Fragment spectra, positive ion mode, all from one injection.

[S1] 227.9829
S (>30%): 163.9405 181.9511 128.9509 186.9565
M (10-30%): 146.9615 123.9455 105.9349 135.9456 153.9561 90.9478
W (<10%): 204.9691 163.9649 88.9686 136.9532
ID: Likely inorganic or metal-containing ion. Retention 13.6 min.

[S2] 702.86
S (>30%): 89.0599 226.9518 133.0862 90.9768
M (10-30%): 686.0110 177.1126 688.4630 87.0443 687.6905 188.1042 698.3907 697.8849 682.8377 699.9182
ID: No confident formula. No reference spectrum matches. Retention 13.1 min.

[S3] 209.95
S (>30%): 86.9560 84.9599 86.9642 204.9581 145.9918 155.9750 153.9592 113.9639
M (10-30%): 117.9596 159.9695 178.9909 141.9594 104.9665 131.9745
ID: Likely inorganic or metal-containing ion. Retention 13.1 min.

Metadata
MS platform: Q-Exactive
Sample: run type: blank
Data set: Pseudonitzschia Metabolomes
Tags: Pseudonitzschia, DOM, Non-targted metabolomics
Accession: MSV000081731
